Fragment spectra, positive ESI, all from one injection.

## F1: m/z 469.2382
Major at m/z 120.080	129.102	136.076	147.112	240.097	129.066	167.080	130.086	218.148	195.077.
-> Fragments with one fitting formula: 147.112 C6H15N2O2+. Formula: undetermined. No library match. Retention time: 2.9 min.

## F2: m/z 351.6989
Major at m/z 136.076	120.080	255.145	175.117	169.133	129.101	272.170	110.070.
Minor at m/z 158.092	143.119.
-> Formula: undetermined. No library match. Retention time: 3.0 min.

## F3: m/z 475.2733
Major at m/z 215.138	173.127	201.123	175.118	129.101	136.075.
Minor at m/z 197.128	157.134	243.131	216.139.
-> Formula: undetermined. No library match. Retention time: 3.1 min.

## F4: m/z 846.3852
Major at m/z 846.392 [C34H56N9O16+ precursor]	658.267	771.351 [C32H51N8O14+ (loss of C2H5NO2)]	315.130	245.076	587.230	344.145	772.357	428.211	258.111.
-> Ion formula probably C34H56N9O16+. Retention time: 3.1 min.

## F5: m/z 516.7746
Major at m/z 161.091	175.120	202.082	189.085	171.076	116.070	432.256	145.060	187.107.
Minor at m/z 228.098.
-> Fragments with one fitting formula: 161.091 C6H13N2O3+, 145.060 C5H9N2O3+, 116.070 C5H10NO2+. Formula: undetermined. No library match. Retention time: 3.1 min.

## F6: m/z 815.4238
Major at m/z 815.421 [C34H59N10O13+ precursor]	357.176	726.376 [C31H52N9O11+ (loss of C3H7NO2)]	470.260	286.139	541.296	442.253	371.192	655.336	258.110.
-> Ion formula probably C34H59N10O13+. Retention time: 3.2 min.

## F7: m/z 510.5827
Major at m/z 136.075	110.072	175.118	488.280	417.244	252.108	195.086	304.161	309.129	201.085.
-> Formula: undetermined. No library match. Retention time: 3.3 min.

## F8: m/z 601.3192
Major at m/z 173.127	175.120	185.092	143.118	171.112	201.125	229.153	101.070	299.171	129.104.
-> Fragments with one fitting formula: 101.070 C4H9N2O+. Formula: undetermined. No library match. Retention time: 3.3 min.

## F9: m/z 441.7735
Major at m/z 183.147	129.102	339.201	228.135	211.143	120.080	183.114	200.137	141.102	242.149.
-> Formula: undetermined. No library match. Retention time: 3.3 min.

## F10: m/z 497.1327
Major at m/z 130.050 [C5H8NO3+]	275.068	148.039 [C8H6NO2+]	172.060 [C7H10NO4+]	247.074.
Minor at m/z 189.032	179.049	229.063	187.107 [C8H15N2O3+]	162.022 [C5H8NO3S+].
-> Ion C20H25N4O9S+, likely [M+H]+ of C20H24N4O9S; structure open. Likely class: Carboxylic acids and derivatives. Retention time: 3.4 min.
Possible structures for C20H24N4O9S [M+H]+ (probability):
- CC(=O)NC(CCC(=O)NC(CSC(=O)c1ccccc1NC=O)C(=O)NCC(=O)O)C(=O)O (in silico): 0.10
- other: 0.90

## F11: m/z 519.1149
Major at m/z 475.124 [C19H24N4NaO7S+ (loss of CO2)]	304.072	120.080	297.053.
Minor at m/z 194.040 [C4H8N3O6+]	305.074	476.129	136.076 [C8H10NO+]	203.101	338.093.
-> Ion formula probably C20H24N4NaO9S+. Another ion of the same compound would help confirm this. Retention time: 3.4 min.

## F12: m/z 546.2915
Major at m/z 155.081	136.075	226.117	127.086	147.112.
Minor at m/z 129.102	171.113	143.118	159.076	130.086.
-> Formula: undetermined. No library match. Retention time: 3.5 min.

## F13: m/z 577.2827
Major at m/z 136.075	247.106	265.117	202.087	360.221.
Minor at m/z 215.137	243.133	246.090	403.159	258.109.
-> Formula: undetermined. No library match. Retention time: 3.6 min.

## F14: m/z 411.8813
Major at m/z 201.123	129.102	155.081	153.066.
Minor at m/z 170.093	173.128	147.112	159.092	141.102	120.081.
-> Fragments with one fitting formula: 147.112 C6H15N2O2+. Formula: undetermined. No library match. Retention time: 3.6 min.

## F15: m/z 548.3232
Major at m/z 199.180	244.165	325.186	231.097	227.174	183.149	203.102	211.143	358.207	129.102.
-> Formula: undetermined. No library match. Retention time: 3.7 min.

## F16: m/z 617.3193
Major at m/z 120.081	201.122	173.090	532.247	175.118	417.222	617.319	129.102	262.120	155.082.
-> Formula: undetermined. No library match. Retention time: 3.7 min.

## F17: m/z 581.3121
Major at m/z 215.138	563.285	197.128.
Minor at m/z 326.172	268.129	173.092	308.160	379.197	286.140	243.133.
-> Formula: undetermined. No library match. Retention time: 3.7 min.

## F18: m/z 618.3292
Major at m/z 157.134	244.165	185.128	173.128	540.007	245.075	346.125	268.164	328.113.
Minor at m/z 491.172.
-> Formula: undetermined. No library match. Retention time: 3.7 min.

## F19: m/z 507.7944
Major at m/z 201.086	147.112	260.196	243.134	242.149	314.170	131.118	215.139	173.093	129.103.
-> Formula: undetermined. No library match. Retention time: 3.8 min.

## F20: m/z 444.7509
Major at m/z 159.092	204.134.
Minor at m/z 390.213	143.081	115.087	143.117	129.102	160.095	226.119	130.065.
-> Fragments with one fitting formula: 130.065 C9H8N+, 115.087 C5H11N2O+. Formula: undetermined. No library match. Retention time: 3.8 min.

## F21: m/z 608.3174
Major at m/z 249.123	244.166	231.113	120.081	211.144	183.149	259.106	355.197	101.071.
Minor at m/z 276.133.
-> Fragments with one fitting formula: 101.071 C4H9N2O+. Formula: undetermined. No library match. Retention time: 3.9 min.

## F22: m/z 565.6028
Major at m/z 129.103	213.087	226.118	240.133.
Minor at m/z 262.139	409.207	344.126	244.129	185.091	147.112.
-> Fragments with one fitting formula: 147.112 C6H15N2O2+. Formula: undetermined. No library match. Retention time: 3.9 min.

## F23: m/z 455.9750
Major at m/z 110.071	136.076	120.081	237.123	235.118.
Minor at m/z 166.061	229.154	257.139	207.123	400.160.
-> Formula: undetermined. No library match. Retention time: 3.9 min.

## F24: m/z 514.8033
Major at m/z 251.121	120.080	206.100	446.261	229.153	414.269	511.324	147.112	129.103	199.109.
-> Fragments with one fitting formula: 147.112 C6H15N2O2+. Formula: undetermined. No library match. Retention time: 3.9 min.

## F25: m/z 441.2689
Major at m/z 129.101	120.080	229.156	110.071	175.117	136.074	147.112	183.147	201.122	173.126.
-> Fragments with one fitting formula: 147.112 C6H15N2O2+. Formula: undetermined. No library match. Retention time: 3.9 min.

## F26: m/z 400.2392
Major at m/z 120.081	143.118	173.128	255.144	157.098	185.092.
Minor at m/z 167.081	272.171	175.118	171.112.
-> Formula: undetermined. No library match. Retention time: 3.9 min.

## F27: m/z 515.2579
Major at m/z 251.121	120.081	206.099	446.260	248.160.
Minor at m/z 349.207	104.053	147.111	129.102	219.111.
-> Fragments with one fitting formula: 147.111 C6H15N2O2+. Formula: undetermined. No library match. Retention time: 4.0 min.

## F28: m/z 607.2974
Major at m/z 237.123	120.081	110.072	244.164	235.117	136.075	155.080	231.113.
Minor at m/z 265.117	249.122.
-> Formula: undetermined. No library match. Retention time: 4.0 min.

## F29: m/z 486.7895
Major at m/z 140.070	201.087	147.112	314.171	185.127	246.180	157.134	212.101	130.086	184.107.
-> Formula: undetermined. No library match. Retention time: 4.0 min.

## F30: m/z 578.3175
Major at m/z 233.164 [C14H21N2O+]	261.159 [C15H21N2O2+]	120.080	390.202.
Minor at m/z 173.093 [C7H13N2O3+]	234.167	243.134 [C11H19N2O4+]	215.138 [C10H19N2O3+]	201.086 [C8H13N2O4+]	189.123 [C8H17N2O3+].
-> Ion C28H44N5O8+, likely [M+H]+ of C28H43N5O8; structure open. Likely class: Carboxylic acids and derivatives. Retention time: 4.0 min.
Possible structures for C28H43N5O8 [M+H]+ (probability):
- CCC(C)C(NC(=O)C(N)Cc1ccccc1)C(=O)NC(CCC(=O)O)C(=O)NC(C)C(=O)NC(C(=O)O)C(C)C (in silico): 0.08
- CC(C)CC(NC(=O)C(N)Cc1ccccc1)C(=O)NC(CCC(=O)O)C(=O)NC(C)C(=O)NC(C(=O)O)C(C)C (in silico): 0.05
- other: 0.87

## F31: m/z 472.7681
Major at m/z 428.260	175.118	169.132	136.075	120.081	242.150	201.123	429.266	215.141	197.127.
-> Formula: undetermined. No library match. Retention time: 4.0 min.

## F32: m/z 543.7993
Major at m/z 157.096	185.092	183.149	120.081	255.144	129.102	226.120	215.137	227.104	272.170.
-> Formula: undetermined. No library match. Retention time: 4.1 min.

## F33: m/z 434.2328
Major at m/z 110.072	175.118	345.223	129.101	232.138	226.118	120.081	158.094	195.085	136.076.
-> Formula: undetermined. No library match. Retention time: 4.1 min.

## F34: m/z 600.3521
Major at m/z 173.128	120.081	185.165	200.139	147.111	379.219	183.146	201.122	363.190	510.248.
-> Fragments with one fitting formula: 147.111 C6H15N2O2+. Formula: undetermined. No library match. Retention time: 4.2 min.

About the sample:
Species: Mus musculus
Acquired on: maXis
Preparation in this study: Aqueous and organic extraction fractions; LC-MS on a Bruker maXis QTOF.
Sample metadata: extract: aqueous
Dataset: Mouse dataset
Repository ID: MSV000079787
